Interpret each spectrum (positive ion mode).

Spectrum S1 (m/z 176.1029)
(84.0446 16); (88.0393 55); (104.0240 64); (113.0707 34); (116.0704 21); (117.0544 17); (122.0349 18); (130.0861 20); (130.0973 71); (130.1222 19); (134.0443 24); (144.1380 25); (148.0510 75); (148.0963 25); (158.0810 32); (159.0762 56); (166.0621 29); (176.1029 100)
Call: Ion formula probably C6H14N3O3+. Retention 20 s.

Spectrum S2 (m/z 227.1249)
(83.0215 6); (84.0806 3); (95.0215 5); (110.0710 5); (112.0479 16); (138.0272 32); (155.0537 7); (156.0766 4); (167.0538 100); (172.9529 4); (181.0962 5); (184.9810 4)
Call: Reads as siloxane background ion. Estimated probability 0.95. Retention 21 s.

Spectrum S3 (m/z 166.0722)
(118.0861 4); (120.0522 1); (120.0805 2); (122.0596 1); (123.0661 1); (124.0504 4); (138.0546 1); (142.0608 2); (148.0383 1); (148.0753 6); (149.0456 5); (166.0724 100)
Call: The ion is C6H8N5O+. A better scan would help confirm this. Retention 22 s.

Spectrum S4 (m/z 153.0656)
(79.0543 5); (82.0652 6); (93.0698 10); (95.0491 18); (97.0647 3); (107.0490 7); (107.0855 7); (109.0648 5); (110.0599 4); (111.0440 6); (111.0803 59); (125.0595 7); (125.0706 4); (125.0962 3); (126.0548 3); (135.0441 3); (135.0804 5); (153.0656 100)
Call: Likely formula C7H8N2O2 ([M+H]+, ion C7H9N2O2+). Retention 31 s.

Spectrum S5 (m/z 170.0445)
(94.0651 6); (95.0127 100) C5H3O2+; (96.0682 7); (109.0758 9); (110.0963 6); (124.0393 39) C6H6NO2+; (124.0771 10); (124.0863 12); (152.0338 6) C7H6NO3+; (152.0705 4); (152.1066 5); (155.0337 3)
Call: Tentatively N-(2-furoyl)glycine, O=C(O)CNC(=O)c1ccco1 (C7H7NO4, [M+H]+). A better scan would help confirm this. Estimated probability 0.54. Retention 36 s.
Candidates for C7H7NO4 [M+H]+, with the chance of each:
  N-(2-furoyl)glycine, O=C(O)CNC(=O)c1ccco1 54%
  something else 46%

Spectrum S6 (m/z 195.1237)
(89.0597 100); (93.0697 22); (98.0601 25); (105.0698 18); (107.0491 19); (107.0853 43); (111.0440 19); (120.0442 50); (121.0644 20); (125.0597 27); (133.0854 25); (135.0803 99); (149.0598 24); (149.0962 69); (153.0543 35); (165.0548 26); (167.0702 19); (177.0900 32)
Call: Fragments with one fitting formula: 149.0962 C10H13O+, 135.0803 C9H11O+, 125.0597 C7H9O2+, 98.0601 C5H8NO+, 89.0597 C4H9O2+. Commonly read as 89.0597 (polyethylene glycol unit), though other structures fit. Retention 41 s.

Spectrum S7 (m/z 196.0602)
(90.0635 4); (94.0643 4) C6H8N+; (108.0522 4); (111.0438 8) C6H7O2+; (121.0283 100) C7H5O2+ from *C(=O)c1cccc(O)c1; (122.0599 6) C7H8NO+; (136.0838 5); (150.0544 25) C8H8NO2+; (150.0909 14); (150.1015 5); (154.0858 5); (154.9314 8); (168.0657 5) C8H10NO3+; (172.9427 15); (178.0614 4); (178.0854 15); (190.9528 17)
Call: Likely m-Hydroxyhippuric acid, O=C(O)CNC(=O)c1cccc(O)c1 (C9H9NO4, [M+H]+). Estimated probability 0.70. Retention 47 s.
Candidates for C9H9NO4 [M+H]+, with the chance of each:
  m-Hydroxyhippuric acid, O=C(O)CNC(=O)c1cccc(O)c1 70%
  something else 30%

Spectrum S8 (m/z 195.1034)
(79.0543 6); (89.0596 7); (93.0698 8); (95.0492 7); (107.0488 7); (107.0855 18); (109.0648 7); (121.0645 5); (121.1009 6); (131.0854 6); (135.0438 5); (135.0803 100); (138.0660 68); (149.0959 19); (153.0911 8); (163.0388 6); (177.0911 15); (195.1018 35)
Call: Fragments with one fitting formula: 153.0911 C9H13O2+, 149.0959 C10H13O+, 135.0803 C9H11O+, 131.0854 C10H11+, 109.0648 C7H9O+, 107.0855 C8H11+, 95.0492 C6H7O+, 93.0698 C7H9+, 89.0596 C4H9O2+, 79.0543 C6H7+. Retention 107 s.

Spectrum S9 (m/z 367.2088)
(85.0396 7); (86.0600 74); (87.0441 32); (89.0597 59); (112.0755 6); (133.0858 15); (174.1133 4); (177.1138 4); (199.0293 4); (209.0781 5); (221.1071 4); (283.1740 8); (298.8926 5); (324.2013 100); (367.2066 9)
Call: Tentative formulas, best first: C16H27N6O4+ (score 0.21, explains 88%). Fragments with one fitting formula: 133.0858 C6H13O3+, 112.0755 C6H10NO+, 89.0597 C4H9O2+, 87.0441 C4H7O2+, 86.0600 C4H8NO+, 85.0396 C3H5N2O+. Commonly read as 133.0858 (polyethylene glycol unit), 89.0597 (polyethylene glycol unit), though other structures fit. Retention 121 s.

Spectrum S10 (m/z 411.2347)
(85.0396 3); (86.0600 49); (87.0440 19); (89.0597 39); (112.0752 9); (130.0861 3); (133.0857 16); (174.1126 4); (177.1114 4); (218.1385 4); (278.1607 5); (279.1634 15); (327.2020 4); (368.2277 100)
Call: Tentative formulas, best first: C17H35N2O9+ (score 0.08, explains 87%). Mass differences fit HNCO to 368.2277. Fragments with one fitting formula: 133.0857 C6H13O3+, 89.0597 C4H9O2+, 87.0440 C4H7O2+, 86.0600 C4H8NO+. Commonly read as 133.0857 (polyethylene glycol unit), 89.0597 (polyethylene glycol unit), though other structures fit. Retention 138 s.

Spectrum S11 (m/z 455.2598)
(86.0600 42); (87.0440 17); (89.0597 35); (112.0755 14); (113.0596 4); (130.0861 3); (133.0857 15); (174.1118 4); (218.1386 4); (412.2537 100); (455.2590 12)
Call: Tentative formulas, best first: C19H39N2O10+ (score 0.33, explains 100%). Mass differences fit HNCO to 412.2537. Fragments with one fitting formula: 133.0857 C6H13O3+, 112.0755 C6H10NO+, 89.0597 C4H9O2+, 87.0440 C4H7O2+, 86.0600 C4H8NO+. Commonly read as 89.0597 (polyethylene glycol unit), though other structures fit. Retention 146 s.

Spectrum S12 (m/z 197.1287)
(81.0699 3); (95.0854 5) C7H11+; (109.0646 4) C7H9O+; (109.1010 22) C8H13+; (119.0853 4); (137.0599 4); (137.0959 100) C9H13O+; (151.0387 7); (151.0750 3); (154.1223 27) C9H16NO+; (179.0700 3); (197.1295 14) C10H17N2O2+ (precursor)
Call: Likely formula C10H16N2O2 ([M+H]+, ion C10H17N2O2+). Estimated probability 0.82. Retention 155 s.

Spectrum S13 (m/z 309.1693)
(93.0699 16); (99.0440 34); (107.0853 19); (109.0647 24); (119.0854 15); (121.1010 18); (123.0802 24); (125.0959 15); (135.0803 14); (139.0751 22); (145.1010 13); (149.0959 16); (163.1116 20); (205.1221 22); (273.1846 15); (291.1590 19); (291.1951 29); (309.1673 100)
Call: Mass differences fit H2O to 291.1590, C6H10O4 to 163.1116. Fragments with one fitting formula: 163.1116 C11H15O+, 149.0959 C10H13O+, 145.1010 C11H13+, 135.0803 C9H11O+, 125.0959 C8H13O+, 123.0802 C8H11O+, 121.1010 C9H13+, 119.0854 C9H11+, 109.0647 C7H9O+, 107.0853 C8H11+, 99.0440 C5H7O2+, 93.0699 C7H9+. Retention 206 s.

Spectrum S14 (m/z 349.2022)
(85.0647 5) C5H9O+; (93.0697 8) C7H9+; (99.0439 13) C5H7O2+; (107.0489 11) C7H7O+; (107.0853 5) C8H11+; (109.0646 9) C7H9O+; (119.0853 5) C9H11+; (123.0801 8) C8H11O+; (135.0801 7) C9H11O+; (145.1008 5) C11H13+; (147.0799 6) C10H11O+; (149.0958 7) C10H13O+; (165.0907 8) C10H13O2+; (173.0594 13) C11H9O2+; (205.1220 6) C13H17O2+; (221.1165 5) C13H17O3+; (331.1897 8) C20H27O4+; (349.1988 100) C20H29O5+ (precursor)
Call: Ion formula probably C20H29O5+. Another ion of the same compound would help confirm this. Estimated probability 0.60. Retention 218 s.

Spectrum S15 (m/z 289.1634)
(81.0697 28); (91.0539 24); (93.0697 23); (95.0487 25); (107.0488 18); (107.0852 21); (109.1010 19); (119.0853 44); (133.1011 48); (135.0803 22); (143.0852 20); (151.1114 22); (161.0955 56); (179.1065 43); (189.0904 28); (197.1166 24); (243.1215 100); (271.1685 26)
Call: Tentative formulas, best first: C14H25O6+ (score 0.58, explains 95%). If right, neutral C14H24O6, [M+H]+. Assuming C14H25O6+: peaks explained: 243.1215 C12H19O5+, 197.1166 C11H17O3+, 189.0904 C12H13O2+, 179.1065 C11H15O2+, 161.0955 C11H13O+, 151.1114 C10H15O+, 143.0852 C11H11+, 135.0803 C9H11O+, 133.1011 C10H13+, 119.0853 C9H11+, 109.1010 C8H13+, 107.0852 C8H11+, 107.0488 C7H7O+, 95.0487 C6H7O+, 93.0697 C7H9+, 91.0539 C7H7+, 81.0697 C6H9+. Mass differences fit C2H6O to 243.1215, C6H12O6 to 109.1010. Retention 244 s.

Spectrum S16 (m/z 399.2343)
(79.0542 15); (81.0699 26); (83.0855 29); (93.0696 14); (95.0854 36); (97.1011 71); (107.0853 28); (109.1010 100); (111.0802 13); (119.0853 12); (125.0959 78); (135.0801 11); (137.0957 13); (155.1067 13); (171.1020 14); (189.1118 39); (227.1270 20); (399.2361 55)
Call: Tentative formulas, best first: C19H36NaO7+ (score 0.21, explains 100%). Fragments with one fitting formula: 171.1020 C9H15O3+, 155.1067 C9H15O2+, 137.0957 C9H13O+, 135.0801 C9H11O+, 125.0959 C8H13O+, 119.0853 C9H11+, 111.0802 C7H11O+, 109.1010 C8H13+, 107.0853 C8H11+, 97.1011 C7H13+, 95.0854 C7H11+, 93.0696 C7H9+, 83.0855 C6H11+, 81.0699 C6H9+, 79.0542 C6H7+. Retention 293 s.

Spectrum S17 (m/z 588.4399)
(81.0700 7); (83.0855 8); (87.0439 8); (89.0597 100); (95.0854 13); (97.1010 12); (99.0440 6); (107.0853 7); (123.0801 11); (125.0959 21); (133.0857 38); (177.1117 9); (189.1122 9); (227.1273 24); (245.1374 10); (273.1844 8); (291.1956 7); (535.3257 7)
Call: Fragments with one fitting formula: 133.0857 C6H13O3+, 125.0959 C8H13O+, 123.0801 C8H11O+, 107.0853 C8H11+, 99.0440 C5H7O2+, 97.1010 C7H13+, 95.0854 C7H11+, 89.0597 C4H9O2+, 87.0439 C4H7O2+, 83.0855 C6H11+, 81.0700 C6H9+. Commonly read as 133.0857 (polyethylene glycol unit), 89.0597 (polyethylene glycol unit), though other structures fit. Retention 312 s.

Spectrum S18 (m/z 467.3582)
(81.0698 5) C6H9+; (83.0855 5) C6H11+; (85.1012 26) C6H13+; (87.0440 3); (89.0597 100) C4H9O2+; (95.0854 7) C7H11+; (97.1012 3); (98.9841 5); (109.1014 5) C8H13+; (123.1166 4); (133.0858 38) C6H13O3+; (155.0101 14); (177.1119 7) C8H17O4+; (313.2729 27); (327.2012 4) C14H31O8+; (449.2661 4)
Call: Ion formula probably C24H51O8+. Another ion of the same compound would help confirm this. Estimated probability 0.70. Retention 352 s.

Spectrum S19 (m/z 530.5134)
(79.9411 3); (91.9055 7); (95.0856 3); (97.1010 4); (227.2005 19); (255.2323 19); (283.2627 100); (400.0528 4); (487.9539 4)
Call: Tentative formulas, best first: C32H68NO4+ (score 0.87, explains 73%). Assuming C32H68NO4+: peaks explained: 283.2627 C18H35O2+, 255.2323 C16H31O2+, 227.2005 C14H27O2+, 97.1010 C7H13+. Retention 507 s.

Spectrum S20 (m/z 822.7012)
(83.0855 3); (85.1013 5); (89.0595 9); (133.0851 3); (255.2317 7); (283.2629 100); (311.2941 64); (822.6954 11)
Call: Fragments with one fitting formula: 89.0595 C4H9O2+, 85.1013 C6H13+. Retention 510 s.

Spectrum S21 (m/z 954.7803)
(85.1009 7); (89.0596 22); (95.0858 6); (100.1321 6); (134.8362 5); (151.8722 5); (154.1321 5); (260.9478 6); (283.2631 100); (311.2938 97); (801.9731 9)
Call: Fragments with one fitting formula: 95.0858 C7H11+, 89.0596 C4H9O2+, 85.1009 C6H13+. Commonly read as 89.0596 (polyethylene glycol unit), though other structures fit. Retention 569 s.

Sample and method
Source given for the study: Homo sapiens
Instrument: Q Exactive
Run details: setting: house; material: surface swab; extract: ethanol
Study: Homechem LCMS data
